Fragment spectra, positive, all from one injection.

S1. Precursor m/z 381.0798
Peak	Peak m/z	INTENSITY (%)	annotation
1	83.051	7
2	85.029	15	C4H5O2+
3	97.029	37	C5H5O2+
4	99.046	9
5	101.025	6
6	109.029	5	C6H5O2+
7	111.044	26	C6H7O2+
8	115.041	10
9	127.039	17	C6H7O3+
10	129.057	10
11	139.039	19	C7H7O3+
12	157.050	100	C7H9O4+
13	175.059	31
14	193.070	26	C7H13O6+ (loss of C8H5NaO4)
15	194.072	6
16	235.068	12
17	253.076	5
18	295.089	5
19	381.080	31	C15H18NaO10+ precursor
Annotation: Tentative composition C15H18NaO10+. This scan alone may not settle the call. Confidence 0.82. RT 0.3 min.

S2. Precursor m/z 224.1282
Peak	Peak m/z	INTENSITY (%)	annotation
1	91.055	6	C7H7+ benzyl/tropylium
2	95.050	31	C6H7O+ (piece *c1ccc(O)cc1)
3	103.055	4
4	119.049	36	C8H7O+ (loss of C4H11NO2)
5	121.065	4
6	123.044	100	C7H7O2+ (loss of C5H11NO)
7	124.048	7
8	147.044	25	C9H7O2+ (loss of C3H11NO)
9	165.055	13	C9H9O3+ (piece *C(Cc1ccc(O)cc1)C(=O)O)
Annotation: Likely tyrosine betaine, C[N+](C)(C)C(Cc1ccc(O)cc1)C(=O)O (C12H18NO3, [M]+). Confidence 0.72. RT 0.4 min.
Chance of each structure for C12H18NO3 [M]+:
tyrosine betaine, C[N+](C)(C)C(Cc1ccc(O)cc1)C(=O)O: 72%
none of these: 28%

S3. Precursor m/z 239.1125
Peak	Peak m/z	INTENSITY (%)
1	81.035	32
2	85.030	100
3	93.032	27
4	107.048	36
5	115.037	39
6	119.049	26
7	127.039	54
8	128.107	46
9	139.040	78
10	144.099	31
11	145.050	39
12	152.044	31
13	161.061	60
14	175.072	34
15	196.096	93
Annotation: Tentative composition C9H19O7+. RT 0.4 min.

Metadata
Source given for the study: food metagenome
Instrument: maXis
Preparation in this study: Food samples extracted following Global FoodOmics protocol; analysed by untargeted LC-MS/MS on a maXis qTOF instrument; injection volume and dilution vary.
Method: dilution 1x
Material: organic avocado from mexico, peel of avocado, from whole foods la jolla
Study: GFOP - subsets - Qemistree
Repository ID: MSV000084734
